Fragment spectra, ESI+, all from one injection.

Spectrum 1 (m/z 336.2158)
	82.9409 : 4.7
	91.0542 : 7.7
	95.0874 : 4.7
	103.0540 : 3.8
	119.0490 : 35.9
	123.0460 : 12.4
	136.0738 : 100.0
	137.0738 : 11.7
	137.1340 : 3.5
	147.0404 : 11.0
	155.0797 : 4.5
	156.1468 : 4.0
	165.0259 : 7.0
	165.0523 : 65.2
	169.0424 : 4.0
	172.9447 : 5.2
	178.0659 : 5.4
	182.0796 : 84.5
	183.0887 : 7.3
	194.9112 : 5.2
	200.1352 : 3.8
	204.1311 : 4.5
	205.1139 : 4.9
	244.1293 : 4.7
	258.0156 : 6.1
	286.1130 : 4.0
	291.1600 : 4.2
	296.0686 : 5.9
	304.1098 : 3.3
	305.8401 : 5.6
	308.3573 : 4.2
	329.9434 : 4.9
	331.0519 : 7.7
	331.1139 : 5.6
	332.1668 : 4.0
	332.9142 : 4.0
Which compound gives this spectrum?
[M+H]+ of C19H29NO4; probably C10:0 N-Acyl Tyrosine, CCCCCCCCCC(=O)NC(Cc1ccc(O)cc1)C(=O)O or a near isomer. A better scan would help confirm this. Confidence 0.70. RT = 3.8 min.
Ranked candidates for C19H29NO4 [M+H]+: C10:0 N-Acyl Tyrosine, CCCCCCCCCC(=O)NC(Cc1ccc(O)cc1)C(=O)O: 0.35 | something else: 0.65
Peak formulas, by exact mass: 91.0542: C7H7+ | 119.0490: C8H7O+ | 136.0738: C8H10NO+ | 178.0659: C13H8N+ | 182.0796: C9H12NO3+ | 291.1600: C17H23O4+ (loss of C2H7N)

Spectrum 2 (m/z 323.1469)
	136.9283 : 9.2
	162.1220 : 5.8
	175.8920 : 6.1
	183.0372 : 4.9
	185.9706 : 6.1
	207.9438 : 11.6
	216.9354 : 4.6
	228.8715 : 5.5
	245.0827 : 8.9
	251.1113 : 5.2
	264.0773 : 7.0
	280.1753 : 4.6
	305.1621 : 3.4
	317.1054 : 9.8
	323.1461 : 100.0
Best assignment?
Best ion formula, uncertain: C15H24NaO6+. This ion alone may not settle the call. RT = 3.9 min

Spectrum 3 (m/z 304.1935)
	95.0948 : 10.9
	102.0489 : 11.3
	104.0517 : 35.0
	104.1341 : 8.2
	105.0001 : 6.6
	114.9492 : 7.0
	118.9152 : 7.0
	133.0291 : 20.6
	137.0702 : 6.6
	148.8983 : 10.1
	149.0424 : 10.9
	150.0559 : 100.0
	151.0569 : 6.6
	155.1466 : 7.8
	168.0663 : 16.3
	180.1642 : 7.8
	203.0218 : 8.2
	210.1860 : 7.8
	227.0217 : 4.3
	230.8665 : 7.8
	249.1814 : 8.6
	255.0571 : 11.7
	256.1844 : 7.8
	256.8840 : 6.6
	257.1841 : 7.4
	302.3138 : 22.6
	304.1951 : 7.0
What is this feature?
Best ion formula, uncertain: C15H30NO3S+. RT = 4.2 min

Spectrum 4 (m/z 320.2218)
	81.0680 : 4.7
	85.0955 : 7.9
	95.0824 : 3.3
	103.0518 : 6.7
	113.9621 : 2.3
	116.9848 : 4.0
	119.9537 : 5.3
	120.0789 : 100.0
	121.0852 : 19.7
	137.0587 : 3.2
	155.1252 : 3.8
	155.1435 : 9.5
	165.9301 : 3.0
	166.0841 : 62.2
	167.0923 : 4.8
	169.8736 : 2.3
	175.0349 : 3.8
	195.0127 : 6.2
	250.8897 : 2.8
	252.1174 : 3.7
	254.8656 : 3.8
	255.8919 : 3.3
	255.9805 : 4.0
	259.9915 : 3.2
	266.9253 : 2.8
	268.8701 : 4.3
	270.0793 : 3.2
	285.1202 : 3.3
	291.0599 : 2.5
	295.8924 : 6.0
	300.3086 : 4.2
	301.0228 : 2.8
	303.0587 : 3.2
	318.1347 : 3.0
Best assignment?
Tentatively Phe-C10:0, CCCCCCCCCC(=O)NC(Cc1ccccc1)C(=O)O or a related isomer (C19H29NO3, [M+H]+). A better scan would help confirm this. Confidence 0.54. RT = 4.6 min.
Ranked candidates for C19H29NO3 [M+H]+: Phe-C10:0, CCCCCCCCCC(=O)NC(Cc1ccccc1)C(=O)O: 0.19 | 2-(3,7-dimethyloctanoylamino)-3-phenylpropanoic acid, CC(C)CCCC(C)CC(=O)NC(Cc1ccccc1)C(=O)O: 0.10 | something else: 0.71
Peak formulas, by exact mass: 81.0680: C6H9+ | 120.0789: C8H10N+ | 155.1435: C10H19O+ | 166.0841: C9H12NO2+

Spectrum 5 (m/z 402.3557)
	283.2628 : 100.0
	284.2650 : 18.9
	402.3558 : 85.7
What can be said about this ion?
[M]+ of C23H48NO4; probably 2-hexadecanoyloxyethyl-bis(2-hydroxyethyl)-methylazanium, CCCCCCCCCCCCCCCC(=O)OCC[N+](C)(CCO)CCO or a near isomer. Confidence 0.70. RT = 4.9 min.
Ranked candidates: 2-hexadecanoyloxyethyl-bis(2-hydroxyethyl)-methylazanium, CCCCCCCCCCCCCCCC(=O)OCC[N+](C)(CCO)CCO as [M]+: 0.70 | 2-[2-[2-(methylamino)ethoxy]ethoxy]ethyl hexadecanoate, CCCCCCCCCCCCCCCC(=O)OCCOCCOCCNC as [M+H]+: 0.05 | something else: 0.25
Peak formulas, by exact mass: 283.2628: C18H35O2+ | 402.3558: C23H48NO4+ (precursor)

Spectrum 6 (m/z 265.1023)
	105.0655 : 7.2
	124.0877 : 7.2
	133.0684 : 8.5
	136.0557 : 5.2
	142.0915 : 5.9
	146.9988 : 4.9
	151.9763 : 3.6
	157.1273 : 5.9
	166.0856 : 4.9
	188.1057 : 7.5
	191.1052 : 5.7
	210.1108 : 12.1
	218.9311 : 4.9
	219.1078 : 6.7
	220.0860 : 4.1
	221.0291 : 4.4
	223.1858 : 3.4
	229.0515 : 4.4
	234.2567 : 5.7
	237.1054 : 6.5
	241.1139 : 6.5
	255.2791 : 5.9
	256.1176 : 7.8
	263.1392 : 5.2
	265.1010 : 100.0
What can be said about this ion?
Best ion formula, uncertain: C12H18NaO5+. This ion alone may not settle the call. RT = 3.4 min

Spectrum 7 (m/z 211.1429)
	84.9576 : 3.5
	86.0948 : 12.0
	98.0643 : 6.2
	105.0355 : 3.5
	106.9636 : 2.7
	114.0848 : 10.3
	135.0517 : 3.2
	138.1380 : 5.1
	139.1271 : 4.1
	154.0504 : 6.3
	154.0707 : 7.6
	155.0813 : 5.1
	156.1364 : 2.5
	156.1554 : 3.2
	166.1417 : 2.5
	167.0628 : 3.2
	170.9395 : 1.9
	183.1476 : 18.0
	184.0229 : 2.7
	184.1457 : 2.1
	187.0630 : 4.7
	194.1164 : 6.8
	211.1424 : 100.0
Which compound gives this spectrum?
Best ion formula, uncertain: C11H19N2O2+. RT = 4.1 min

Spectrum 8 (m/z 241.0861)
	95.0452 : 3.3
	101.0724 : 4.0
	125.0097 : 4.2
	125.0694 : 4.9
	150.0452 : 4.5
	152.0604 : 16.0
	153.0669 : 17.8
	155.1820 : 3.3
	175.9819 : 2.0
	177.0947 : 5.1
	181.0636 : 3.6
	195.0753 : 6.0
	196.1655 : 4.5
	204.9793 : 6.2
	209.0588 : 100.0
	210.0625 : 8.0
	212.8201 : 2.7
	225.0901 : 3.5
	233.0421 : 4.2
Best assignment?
Likely formula C15H12O3 ([M+H]+, ion C15H13O3+). A better scan would help confirm this. Confidence 0.85. RT = 3.7 min.
Ranked candidates for C15H12O3 [M+H]+: Methyl 2-benzoylbenzoate, COC(=O)c1ccccc1C(=O)c1ccccc1: 0.31 | methyl 2H-benzo[f]isochromene-7-carboxylate, COC(=O)c1cccc2c3c(ccc12)=COCC=3: 0.07 | something else: 0.62
Peak formulas, by exact mass: 209.0588: C14H9O2+ (loss of CH4O)

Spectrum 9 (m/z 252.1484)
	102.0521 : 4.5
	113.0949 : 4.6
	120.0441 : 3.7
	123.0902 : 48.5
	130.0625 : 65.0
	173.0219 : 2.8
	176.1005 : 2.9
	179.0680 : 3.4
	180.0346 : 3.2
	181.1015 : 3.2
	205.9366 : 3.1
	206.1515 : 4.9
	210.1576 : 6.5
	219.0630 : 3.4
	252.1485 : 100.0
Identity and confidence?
The ion is C16H18N3+. A better scan would help confirm this. RT = 3.4 min

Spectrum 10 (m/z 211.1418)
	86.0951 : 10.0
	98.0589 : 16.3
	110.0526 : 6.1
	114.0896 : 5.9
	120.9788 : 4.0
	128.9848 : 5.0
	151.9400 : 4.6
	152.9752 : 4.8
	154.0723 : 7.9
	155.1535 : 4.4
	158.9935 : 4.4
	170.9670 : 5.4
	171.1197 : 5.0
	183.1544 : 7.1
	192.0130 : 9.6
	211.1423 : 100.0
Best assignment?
The ion is C11H19N2O2+. A better scan would help confirm this. RT = 5.3 min

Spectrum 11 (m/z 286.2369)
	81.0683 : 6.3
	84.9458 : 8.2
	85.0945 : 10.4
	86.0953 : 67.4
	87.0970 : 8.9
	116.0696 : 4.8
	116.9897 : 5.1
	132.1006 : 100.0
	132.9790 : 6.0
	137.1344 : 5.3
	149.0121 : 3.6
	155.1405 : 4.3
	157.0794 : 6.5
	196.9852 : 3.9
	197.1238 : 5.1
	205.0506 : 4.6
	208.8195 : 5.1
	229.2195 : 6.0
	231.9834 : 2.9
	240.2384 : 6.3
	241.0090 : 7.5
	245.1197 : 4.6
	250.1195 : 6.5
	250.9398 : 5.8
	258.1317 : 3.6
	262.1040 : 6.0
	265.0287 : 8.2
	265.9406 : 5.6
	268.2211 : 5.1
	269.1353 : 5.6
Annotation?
Tentatively Leu-C10:0, CCCCCCCCCC(=O)NC(CC(C)C)C(=O)O or a related isomer (C16H31NO3, [M+H]+). Likely class: Carboxylic acids and derivatives. Confidence 0.58. RT = 4.6 min.
Ranked candidates for C16H31NO3 [M+H]+: Leu-C10:0, CCCCCCCCCC(=O)NC(CC(C)C)C(=O)O: 0.43 | 2-(decanoylamino)hexanoic acid, CCCCCCCCCC(=O)NC(CCCC)C(=O)O: 0.12 | 2-(decanoylamino)-3-methylpentanoic acid, CCCCCCCCCC(=O)NC(C(=O)O)C(C)CC (in silico): 0.04 | something else: 0.41
Peak formulas, by exact mass: 81.0683: C6H9+ | 86.0953: C5H12N+ | 116.0696: C5H10NO2+ | 132.1006: C6H14NO2+

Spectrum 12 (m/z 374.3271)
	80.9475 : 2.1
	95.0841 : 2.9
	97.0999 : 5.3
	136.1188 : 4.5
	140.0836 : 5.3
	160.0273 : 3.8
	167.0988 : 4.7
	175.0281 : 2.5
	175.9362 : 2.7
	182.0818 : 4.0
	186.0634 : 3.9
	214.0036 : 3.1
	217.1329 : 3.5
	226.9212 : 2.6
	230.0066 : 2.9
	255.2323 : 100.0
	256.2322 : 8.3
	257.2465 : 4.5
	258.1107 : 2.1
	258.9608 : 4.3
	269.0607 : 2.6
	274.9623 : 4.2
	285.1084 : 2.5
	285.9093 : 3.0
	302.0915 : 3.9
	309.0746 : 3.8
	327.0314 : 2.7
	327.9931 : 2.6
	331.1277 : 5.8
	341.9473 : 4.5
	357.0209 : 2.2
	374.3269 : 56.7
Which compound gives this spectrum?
Tentatively bis(2-hydroxyethyl)-methyl-(2-tetradecanoyloxyethyl)azanium, CCCCCCCCCCCCCC(=O)OCC[N+](C)(CCO)CCO or a related isomer (C21H44NO4, [M]+). A better scan would help confirm this. Confidence 0.69. RT = 4.3 min.
Ranked candidates for C21H44NO4 [M]+: bis(2-hydroxyethyl)-methyl-(2-tetradecanoyloxyethyl)azanium, CCCCCCCCCCCCCC(=O)OCC[N+](C)(CCO)CCO: 0.69 | something else: 0.31
Peak formulas, by exact mass: 97.0999: C7H13+ | 255.2323: C16H31O2+ | 257.2465: C16H33O2+ | 374.3269: C21H44NO4+ (precursor)

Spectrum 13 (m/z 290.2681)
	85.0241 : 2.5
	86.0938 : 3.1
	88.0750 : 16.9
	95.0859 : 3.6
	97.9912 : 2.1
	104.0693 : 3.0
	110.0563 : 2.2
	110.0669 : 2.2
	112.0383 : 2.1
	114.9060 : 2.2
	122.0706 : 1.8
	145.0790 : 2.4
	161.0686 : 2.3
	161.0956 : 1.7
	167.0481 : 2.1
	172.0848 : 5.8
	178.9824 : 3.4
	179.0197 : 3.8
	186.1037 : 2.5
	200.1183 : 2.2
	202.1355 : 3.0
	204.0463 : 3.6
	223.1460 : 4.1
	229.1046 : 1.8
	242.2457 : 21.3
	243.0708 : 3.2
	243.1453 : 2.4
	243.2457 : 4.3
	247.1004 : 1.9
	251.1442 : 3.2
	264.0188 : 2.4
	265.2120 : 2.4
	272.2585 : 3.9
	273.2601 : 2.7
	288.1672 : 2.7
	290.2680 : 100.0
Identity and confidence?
Best ion formula, uncertain: C16H36NO3+. RT = 3.5 min

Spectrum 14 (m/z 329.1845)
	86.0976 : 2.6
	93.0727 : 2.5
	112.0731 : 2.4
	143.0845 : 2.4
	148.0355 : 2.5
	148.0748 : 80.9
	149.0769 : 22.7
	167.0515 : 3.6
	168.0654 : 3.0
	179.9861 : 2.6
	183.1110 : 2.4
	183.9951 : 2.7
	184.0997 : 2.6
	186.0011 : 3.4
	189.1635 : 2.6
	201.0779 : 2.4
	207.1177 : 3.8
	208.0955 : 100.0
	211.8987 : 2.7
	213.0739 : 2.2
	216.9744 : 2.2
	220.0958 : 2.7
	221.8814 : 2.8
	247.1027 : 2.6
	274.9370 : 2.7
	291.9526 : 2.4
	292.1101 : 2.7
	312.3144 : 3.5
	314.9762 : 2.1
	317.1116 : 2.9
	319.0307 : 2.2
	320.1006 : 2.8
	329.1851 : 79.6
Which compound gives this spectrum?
Best ion formula, uncertain: C19H25N2O3+. Confidence 0.67. RT = 3.6 min.
Peak formulas, by exact mass: 148.0748: C9H10NO+ | 208.0955: C11H14NO3+ | 329.1851: C19H25N2O3+ (precursor)

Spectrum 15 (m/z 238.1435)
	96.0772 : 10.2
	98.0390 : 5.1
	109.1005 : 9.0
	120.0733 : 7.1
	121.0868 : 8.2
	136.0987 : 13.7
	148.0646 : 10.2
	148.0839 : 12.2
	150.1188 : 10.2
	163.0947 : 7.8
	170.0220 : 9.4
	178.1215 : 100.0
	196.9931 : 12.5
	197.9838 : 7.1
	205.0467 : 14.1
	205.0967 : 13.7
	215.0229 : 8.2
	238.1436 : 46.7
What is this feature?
Likely formula C13H19NO3 ([M+H]+, ion C13H20NO3+). A better scan would help confirm this. Confidence 0.82. RT = 3.5 min.
Peak formulas, by exact mass: 109.1005: C8H13+ | 121.0868: C5H13O3+ | 178.1215: C11H16NO+ (loss of C2H4O2) | 238.1436: C13H20NO3+ (precursor)

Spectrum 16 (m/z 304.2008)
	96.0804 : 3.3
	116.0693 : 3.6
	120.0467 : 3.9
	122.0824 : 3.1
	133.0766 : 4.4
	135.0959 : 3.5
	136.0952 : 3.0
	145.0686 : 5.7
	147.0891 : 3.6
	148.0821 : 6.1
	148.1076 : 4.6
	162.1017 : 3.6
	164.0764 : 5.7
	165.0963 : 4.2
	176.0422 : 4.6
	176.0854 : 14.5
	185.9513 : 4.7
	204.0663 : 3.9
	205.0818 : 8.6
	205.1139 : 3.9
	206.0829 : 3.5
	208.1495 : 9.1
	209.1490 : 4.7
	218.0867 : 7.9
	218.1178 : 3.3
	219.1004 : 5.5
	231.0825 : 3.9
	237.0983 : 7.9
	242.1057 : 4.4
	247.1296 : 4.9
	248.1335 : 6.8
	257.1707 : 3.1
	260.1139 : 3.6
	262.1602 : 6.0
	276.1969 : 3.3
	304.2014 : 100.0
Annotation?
Best ion formula, uncertain: C17H26N3O2+. A better scan would help confirm this. RT = 3.5 min

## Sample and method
Source given for the study: Escherichia coli
Instrument: maXis 4G
Preparation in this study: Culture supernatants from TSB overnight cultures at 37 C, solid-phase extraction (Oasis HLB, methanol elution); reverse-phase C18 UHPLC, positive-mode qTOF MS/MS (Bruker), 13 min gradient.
Material: culture supernatant
Medium: tryptic soy broth
Extract: solid-phase extraction, methanol eluate
Dataset: AMG Bloom Attack
